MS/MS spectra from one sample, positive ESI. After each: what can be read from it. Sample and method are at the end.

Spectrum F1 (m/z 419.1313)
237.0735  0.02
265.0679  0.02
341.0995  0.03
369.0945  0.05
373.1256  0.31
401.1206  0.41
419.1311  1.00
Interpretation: C19H24NaO9+; most likely C19H24O9 as [M+Na]+. No structure assigned. Observed at 5.6 min.
Ranked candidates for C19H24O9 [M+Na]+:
CC=C(C=O)C(CC(=O)OCCc1ccc(O)c(O)c1)C(C(=O)OC)C(O)O, p=0.45
other, p=0.55

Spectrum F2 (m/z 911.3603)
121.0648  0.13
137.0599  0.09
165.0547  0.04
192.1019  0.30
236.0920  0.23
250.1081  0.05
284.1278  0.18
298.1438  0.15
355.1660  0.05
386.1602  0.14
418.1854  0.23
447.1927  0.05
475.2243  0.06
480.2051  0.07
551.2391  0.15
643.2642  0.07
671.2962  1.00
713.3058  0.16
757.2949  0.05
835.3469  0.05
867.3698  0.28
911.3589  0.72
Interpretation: Precursor loses CO2 to 867.3698. Fragments with one fitting formula: 121.0648 C8H9O+. Observed at 5.6 min.

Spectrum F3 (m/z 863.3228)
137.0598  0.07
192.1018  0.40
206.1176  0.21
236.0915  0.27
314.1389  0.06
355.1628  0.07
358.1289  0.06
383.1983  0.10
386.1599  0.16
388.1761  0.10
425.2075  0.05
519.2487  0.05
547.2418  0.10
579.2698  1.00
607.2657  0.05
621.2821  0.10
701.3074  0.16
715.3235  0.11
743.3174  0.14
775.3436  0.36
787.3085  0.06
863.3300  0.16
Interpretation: Tentative composition C48H48N4NaO10+. Another ion of the same compound would help confirm this. Observed at 5.6 min.

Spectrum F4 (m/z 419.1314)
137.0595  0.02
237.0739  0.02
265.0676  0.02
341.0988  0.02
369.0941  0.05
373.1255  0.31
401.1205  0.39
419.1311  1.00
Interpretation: C19H24NaO9+; most likely C19H24O9 as [M+Na]+. No structure assigned. Observed at 5.6 min.
Ranked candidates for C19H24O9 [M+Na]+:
CC=C(C=O)C(CC(=O)OCCc1ccc(O)c(O)c1)C(C(=O)OC)C(O)O, p=0.45
other, p=0.55

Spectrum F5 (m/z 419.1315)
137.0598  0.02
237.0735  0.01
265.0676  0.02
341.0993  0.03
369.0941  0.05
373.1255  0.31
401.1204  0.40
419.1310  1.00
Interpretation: C19H24NaO9+; most likely C19H24O9 as [M+Na]+. No structure assigned. Observed at 5.7 min.
Ranked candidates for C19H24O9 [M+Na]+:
CC=C(C=O)C(CC(=O)OCCc1ccc(O)c(O)c1)C(C(=O)OC)C(O)O, p=0.45
other, p=0.55

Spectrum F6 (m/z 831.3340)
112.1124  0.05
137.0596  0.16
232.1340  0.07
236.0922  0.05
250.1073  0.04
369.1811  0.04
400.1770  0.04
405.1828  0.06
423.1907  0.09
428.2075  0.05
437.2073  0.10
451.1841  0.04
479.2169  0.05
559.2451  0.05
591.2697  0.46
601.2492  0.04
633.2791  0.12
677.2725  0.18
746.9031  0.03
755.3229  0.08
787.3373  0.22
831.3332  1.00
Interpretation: Fragments with one fitting formula: 112.1124 C7H14N+. Observed at 5.7 min.

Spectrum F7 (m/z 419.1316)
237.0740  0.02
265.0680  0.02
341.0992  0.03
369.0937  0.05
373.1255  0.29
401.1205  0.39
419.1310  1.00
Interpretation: C19H24NaO9+; most likely C19H24O9 as [M+Na]+. No structure assigned. Observed at 5.7 min.
Ranked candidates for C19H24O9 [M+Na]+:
CC=C(C=O)C(CC(=O)OCCc1ccc(O)c(O)c1)C(C(=O)OC)C(O)O, p=0.45
other, p=0.55

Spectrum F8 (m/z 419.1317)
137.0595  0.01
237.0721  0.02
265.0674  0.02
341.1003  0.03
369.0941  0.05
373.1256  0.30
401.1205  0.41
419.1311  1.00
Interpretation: C19H24NaO9+; most likely C19H24O9 as [M+Na]+. No structure assigned. Observed at 5.7 min.
Ranked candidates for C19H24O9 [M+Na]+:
CC=C(C=O)C(CC(=O)OCCc1ccc(O)c(O)c1)C(C(=O)OC)C(O)O, p=0.45
other, p=0.55

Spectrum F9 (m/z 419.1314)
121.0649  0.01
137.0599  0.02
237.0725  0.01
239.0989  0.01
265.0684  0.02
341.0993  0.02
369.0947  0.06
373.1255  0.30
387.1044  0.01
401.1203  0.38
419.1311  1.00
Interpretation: C19H24NaO9+; most likely C19H24O9 as [M+Na]+. No structure assigned. Observed at 5.7 min.
Ranked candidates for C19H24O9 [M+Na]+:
CC=C(C=O)C(CC(=O)OCCc1ccc(O)c(O)c1)C(C(=O)OC)C(O)O, p=0.45
other, p=0.55

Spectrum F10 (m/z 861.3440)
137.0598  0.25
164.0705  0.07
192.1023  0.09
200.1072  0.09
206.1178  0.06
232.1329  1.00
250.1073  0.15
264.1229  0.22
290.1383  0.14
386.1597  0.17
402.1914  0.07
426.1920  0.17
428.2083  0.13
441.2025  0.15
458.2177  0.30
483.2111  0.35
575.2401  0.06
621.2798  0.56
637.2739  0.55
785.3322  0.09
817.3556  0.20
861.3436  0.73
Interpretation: Precursor loses CO2 to 817.3556. Observed at 5.7 min.

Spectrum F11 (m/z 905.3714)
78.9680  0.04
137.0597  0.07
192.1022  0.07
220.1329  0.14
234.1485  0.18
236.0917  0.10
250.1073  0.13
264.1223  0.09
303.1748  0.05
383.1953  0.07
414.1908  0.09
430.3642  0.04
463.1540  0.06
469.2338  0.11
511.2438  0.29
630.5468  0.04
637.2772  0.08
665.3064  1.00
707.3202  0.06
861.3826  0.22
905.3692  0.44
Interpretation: Precursor loses CO2 to 861.3826. Observed at 5.8 min.

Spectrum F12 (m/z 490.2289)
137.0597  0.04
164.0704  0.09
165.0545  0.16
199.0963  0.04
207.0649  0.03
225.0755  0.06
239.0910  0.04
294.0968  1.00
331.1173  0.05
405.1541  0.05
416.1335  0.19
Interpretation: Ion formula C22H36NO11+; adduct and structure open. A better scan would help confirm this. Observed at 5.8 min.

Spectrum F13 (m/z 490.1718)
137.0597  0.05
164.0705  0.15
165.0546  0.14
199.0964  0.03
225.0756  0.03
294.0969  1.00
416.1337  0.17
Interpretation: Tentative composition C24H28NO10+. Observed at 5.8 min.

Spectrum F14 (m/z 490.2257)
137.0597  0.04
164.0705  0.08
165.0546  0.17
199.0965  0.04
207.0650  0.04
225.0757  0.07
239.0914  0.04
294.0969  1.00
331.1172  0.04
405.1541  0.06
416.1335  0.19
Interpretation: Tentative formulas, best first: C26H36NO6S+ 0.75. Observed at 5.8 min.

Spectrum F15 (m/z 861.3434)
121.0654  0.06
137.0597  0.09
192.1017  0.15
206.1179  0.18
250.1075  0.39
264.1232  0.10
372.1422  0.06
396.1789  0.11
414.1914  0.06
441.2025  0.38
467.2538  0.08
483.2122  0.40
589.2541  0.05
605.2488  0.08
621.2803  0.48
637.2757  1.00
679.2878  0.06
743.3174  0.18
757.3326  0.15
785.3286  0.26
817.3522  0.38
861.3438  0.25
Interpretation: Precursor loses CO2 to 817.3522. Observed at 5.8 min.

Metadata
Organism: Olea europaea
Mass spectrometer: Orbitrap Fusion
Study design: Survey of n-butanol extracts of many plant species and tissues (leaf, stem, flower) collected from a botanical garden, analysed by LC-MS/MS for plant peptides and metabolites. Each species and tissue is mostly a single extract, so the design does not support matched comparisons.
Material: leaf
Setting: botanical garden, adult live plants
Data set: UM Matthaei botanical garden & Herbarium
